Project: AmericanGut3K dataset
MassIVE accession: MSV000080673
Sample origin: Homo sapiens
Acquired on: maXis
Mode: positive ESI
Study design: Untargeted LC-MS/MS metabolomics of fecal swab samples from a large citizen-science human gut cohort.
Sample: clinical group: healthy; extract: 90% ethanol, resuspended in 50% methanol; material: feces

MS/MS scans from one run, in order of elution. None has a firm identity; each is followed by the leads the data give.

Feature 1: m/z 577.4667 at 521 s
87.0447 48 C4H7O2+
89.0585 63
117.0902 72
171.1326 48
175.1315 94
176.1381 50
199.1688 303
227.2023 469 C14H27O2+
228.2056 78
233.1728 43
278.1903 44
311.2960 54 C20H39O2+
339.3266 999 C22H43O2+
340.3280 303
341.3415 62 C22H45O2+
355.0767 49
574.3527 44
575.3889 67
577.4625 106
Result: Ion formula probably C32H65O8+. This scan alone may not settle the call. Confidence 0.78.
Chance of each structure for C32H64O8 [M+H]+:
- CCCCCCCCCCCCCCCCCC(=O)OCCCCOCCOCCOCCOCCOCCO (0.14)
- CCCCCCCCC=CCCCCCCCCOCCOCCOCCOCCOCCOCCOCCO (0.04)
- none of these (0.82)

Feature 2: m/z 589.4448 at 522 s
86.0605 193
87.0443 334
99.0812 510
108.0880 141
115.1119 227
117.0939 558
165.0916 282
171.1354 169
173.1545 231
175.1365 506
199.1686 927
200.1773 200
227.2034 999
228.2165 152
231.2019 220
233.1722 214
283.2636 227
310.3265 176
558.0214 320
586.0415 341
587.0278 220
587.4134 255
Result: Ion formula probably C36H61O6+. This scan alone may not settle the call. Some main peaks are unassigned, so the spectrum may be mixed.

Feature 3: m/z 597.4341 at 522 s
115.1118 6 C7H15O+
117.0912 6 C6H13O2+
173.1547 10 C10H21O2+
339.3247 14
597.4340 999 C32H62NaO8+ (precursor)
Result: Ion formula probably C32H62NaO8+. This ion alone may not settle the call. Confidence 0.79.

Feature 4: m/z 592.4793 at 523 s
101.0941 52
115.1110 65
116.1140 67
117.0906 220 C6H13O2+
171.1369 59
173.1513 62
175.1361 65
199.1699 806 C12H23O2+
200.1703 67
227.2022 999 C14H27O2+
228.2090 138
233.1715 60
255.2377 108
291.2177 51 C15H31O5+
310.3125 179 C20H40NO+
311.2984 75
312.2957 52
334.2488 48
339.3291 62 C22H43O2+
575.4556 70 C32H63O8+ (NH3 lost)
578.4683 55 C31H64NO8+ (CH2 lost)
590.3978 66
Result: Ion formula probably C32H66NO8+. This scan alone may not settle the call. Confidence 0.80.

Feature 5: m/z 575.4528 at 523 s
117.0905 93
171.1409 331
172.1440 44
199.1712 877 C12H23O2+
200.1736 118
227.1521 43
227.2015 999 C14H27O2+
228.2075 130
255.2323 390 C16H31O2+
311.2927 105
339.3335 94
352.2548 43
572.5351 47
Result: Composition C32H63O8+; not identified further. This scan alone may not settle the call. Confidence 0.92.
Chance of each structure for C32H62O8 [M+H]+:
- CCCCCCCCCCCC(=O)OCCOCCOCCOCCOCCOC(=O)CCCCCCCCC (0.10)
- none of these (0.90)

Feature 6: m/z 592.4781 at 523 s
86.0636 103
99.0819 65 C6H11O+
101.0962 72 C6H13O+
115.1143 110
117.0912 122 C6H13O2+
154.1099 65
171.1381 347 C10H19O2+
173.1525 90
175.1310 183
176.1384 59
199.1705 727 C12H23O2+
200.1728 219
227.2022 999 C14H27O2+
228.2045 209
255.2310 359
283.2619 94
310.3113 166 C20H40NO+
311.2971 104 C20H39O2+
339.3294 147 C22H43O2+
355.0694 66
589.3859 76
592.4778 655 C32H66NO8+ (precursor)
Result: Ion formula probably C32H66NO8+. This ion alone may not settle the call. Confidence 0.83.

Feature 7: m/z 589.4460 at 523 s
87.0427 61
115.1127 328 C7H15O+
117.0908 313 C6H13O2+
137.1131 62
166.0950 137
171.1407 265
173.1534 198 C10H21O2+
175.1365 65
199.1694 999 C12H23O2+
200.1713 62
227.2017 686 C14H27O2+
228.2021 86
233.1766 221 C12H25O4+
255.2348 290 C16H31O2+
291.1288 76
301.7001 56
352.2458 76
354.2487 73
475.9938 67
558.0127 149
586.0525 199
587.4062 84
Result: Ion formula probably C36H61O6+. This scan alone may not settle the call. Confidence 0.79.

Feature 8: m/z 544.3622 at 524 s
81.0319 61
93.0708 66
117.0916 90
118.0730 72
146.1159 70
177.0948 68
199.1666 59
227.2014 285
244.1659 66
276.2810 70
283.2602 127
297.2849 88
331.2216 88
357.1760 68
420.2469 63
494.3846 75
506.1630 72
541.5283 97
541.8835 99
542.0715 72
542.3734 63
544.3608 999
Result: Small ions: 93.0708 C7H9+. No formula scored well. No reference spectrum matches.

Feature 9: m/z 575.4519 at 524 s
81.0703 42 C6H9+
86.0609 63
117.0878 70
160.1295 45
171.1390 603 C10H19O2+
172.1413 182
199.1699 999 C12H23O2+
200.1745 101
227.2018 962 C14H27O2+
228.1784 41
228.2055 163
255.2331 683 C16H31O2+
256.2343 77
311.3040 53
559.4633 43
572.5315 43
573.3519 41
Result: Ion formula probably C32H63O8+. Confidence 0.64.
Chance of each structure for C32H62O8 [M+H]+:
- CCCCCCCCCCCCCC(=O)OCCOCCOCCOCCOCCOC(=O)CCCCCCC (in silico) (0.16)
- none of these (0.84)

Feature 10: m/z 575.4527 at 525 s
117.0909 89 C6H13O2+
171.1393 555 C10H19O2+
172.1418 93
199.1697 573 C12H23O2+
200.1682 54
200.1827 61
227.2018 999 C14H27O2+
228.2054 192
255.2325 508 C16H31O2+
256.2383 60
311.2915 46
352.2578 52
572.0354 54
573.3497 49
Result: Ion formula probably C32H63O8+. Confidence 0.64.
Chance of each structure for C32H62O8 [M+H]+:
- CCCCCCCCCCCCCC(=O)OCCOCCOCCOCCOCCOC(=O)CCCCCCC (in silico) (0.16)
- none of these (0.84)

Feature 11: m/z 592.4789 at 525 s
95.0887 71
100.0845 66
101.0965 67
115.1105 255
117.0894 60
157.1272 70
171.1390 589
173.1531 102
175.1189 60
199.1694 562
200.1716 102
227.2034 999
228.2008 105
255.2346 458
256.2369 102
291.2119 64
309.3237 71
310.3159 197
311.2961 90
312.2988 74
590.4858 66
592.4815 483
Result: Ion formula probably C32H66NO8+. This ion alone may not settle the call.

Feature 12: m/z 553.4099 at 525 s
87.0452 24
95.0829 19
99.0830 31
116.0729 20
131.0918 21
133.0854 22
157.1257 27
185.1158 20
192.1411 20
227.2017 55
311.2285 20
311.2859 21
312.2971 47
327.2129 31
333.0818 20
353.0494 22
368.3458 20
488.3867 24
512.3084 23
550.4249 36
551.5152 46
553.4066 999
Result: Ion formula probably C30H58NaO7+. This ion alone may not settle the call.

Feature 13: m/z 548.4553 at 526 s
110.9913 134
117.0937 113
127.0707 113
128.1180 96
146.1033 100
156.1066 130
161.0766 130
167.9952 100
199.1701 999 C12H23O2+
200.1238 93
227.2013 604 C14H27O2+
233.1785 113 C15H23NO+•
255.2297 96
279.2390 113
293.2108 117
311.2985 223
312.2971 96
347.1628 113
388.2519 117
469.4230 89
531.4226 151
545.3814 110
Result: Ion formula probably C30H62NO7+. This scan alone may not settle the call. Confidence 0.80.

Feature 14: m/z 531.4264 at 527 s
87.0461 76
117.0920 293 C6H13O2+
123.1192 55
127.1136 52
171.1407 158
193.1475 64
199.1693 720 C12H23O2+
200.1782 204
227.2005 999 C14H27O2+
228.2108 61
233.1761 142 C12H25O4+
234.2258 156
235.2343 57
255.2394 241
283.2658 95 C18H35O2+
311.2977 62 C20H39O2+
312.2830 61
480.6954 54
496.4496 55
514.4548 192
515.4367 55
528.3920 61
Result: Ion formula probably C30H59O7+. Confidence 0.74.

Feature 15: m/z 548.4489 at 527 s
81.0309 232
89.0593 209
111.1187 135
133.1021 116
198.1291 105 C14H16N+
199.1695 999 C12H23O2+
200.1778 256
203.0787 147
224.0733 97
225.1890 101
227.2013 779 C14H27O2+
227.2425 112
228.2066 287
233.1792 101 C15H23NO+•
255.2337 449 C16H31O2+
256.2375 116
269.9372 101
273.1657 101
274.0984 182
311.2991 271
532.4669 97
546.4831 101
Result: Ion formula probably C30H62NO7+. This scan alone may not settle the call. Confidence 0.80.

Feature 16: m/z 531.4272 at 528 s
87.0436 82 C4H7O2+
171.1396 276 C10H19O2+
175.1358 45
198.9099 59
199.1711 665 C12H23O2+
200.1747 151
227.2021 999 C14H27O2+
228.2016 69
229.2087 56
233.1732 81
234.2237 143
235.2281 51
252.2308 68
255.2346 364 C16H31O2+
256.2278 122
311.2941 55 C20H39O2+
510.4836 64
514.3159 45
515.4667 46
529.3212 54
529.4998 47
529.5364 47
Result: Composition C30H59O7+; not identified further. This scan alone may not settle the call. Confidence 0.93.

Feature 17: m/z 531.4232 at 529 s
99.1189 70
108.0864 127
117.0900 178
118.1023 81
133.0999 108
146.1126 77
171.1396 307 C10H19O2+
172.1427 130
175.1312 171
198.9101 138
199.1712 999 C12H23O2+
200.1808 79
227.1770 119
227.2023 485 C14H27O2+
228.1997 178
255.2299 457
311.2946 112 C20H39O2+
316.3214 75
510.4904 86
514.4695 101
528.3180 105
528.4438 92
Result: Ion formula probably C30H59O7+. Confidence 0.59.

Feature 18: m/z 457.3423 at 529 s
133.0903 85
135.0739 48
144.0819 202 C10H10N+
203.0847 45
227.2012 189 C14H27O2+
229.2093 64
437.3936 50
457.3429 999 C28H45N2O3+ (precursor)
Result: Ion formula probably C28H45N2O3+. Confidence 0.74.
Chance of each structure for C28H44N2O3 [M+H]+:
- O=C(O)CCCCCCCCCCCCCCCCC(=O)NCCc1c[nH]c2ccccc12 (in silico) (0.18)
- none of these (0.82)

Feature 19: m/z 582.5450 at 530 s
199.1716 49 C12H23O2+
252.2691 159 C17H34N+
255.2305 52
264.2711 999 C18H34N+
265.2701 175
280.2987 44
282.2796 146 C18H36NO+
283.2834 48
546.5347 53
564.4752 64
564.5394 712 C36H70NO3+ (H2O lost)
565.5386 312
566.5381 71
Result: Tentatively the lipid Cer 36:1;O3 (C36H71NO4, [M+H]+). This scan alone may not settle the call. Confidence 0.69.

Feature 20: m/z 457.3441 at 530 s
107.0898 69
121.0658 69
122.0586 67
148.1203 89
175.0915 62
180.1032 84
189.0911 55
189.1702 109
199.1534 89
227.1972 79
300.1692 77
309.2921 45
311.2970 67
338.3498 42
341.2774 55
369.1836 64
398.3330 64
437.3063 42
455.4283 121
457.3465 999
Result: Ion formula probably C28H45N2O3+. This scan alone may not settle the call.

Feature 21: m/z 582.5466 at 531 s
95.0848 61
115.0745 41
226.9904 42
263.2475 81
264.2684 999 C18H34N+
265.2722 163
282.2805 156 C18H36NO+
284.2887 50
315.2141 47
525.4590 47
528.5124 56
545.5164 45
546.5200 103
558.0067 68
562.5243 59
564.5330 594
565.4738 68
565.5390 112
566.5050 41
566.5327 42
Result: C36H72NO4+; most likely C36H71NO4 as [M+H]+. No structure assigned. This scan alone may not settle the call. Confidence 0.79.

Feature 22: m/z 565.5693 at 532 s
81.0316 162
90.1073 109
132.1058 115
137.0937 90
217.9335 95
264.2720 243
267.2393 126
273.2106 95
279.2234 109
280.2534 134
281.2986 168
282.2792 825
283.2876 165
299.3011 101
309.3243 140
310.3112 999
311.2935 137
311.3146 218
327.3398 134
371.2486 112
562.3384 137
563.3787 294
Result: No formula scored well. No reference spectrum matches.
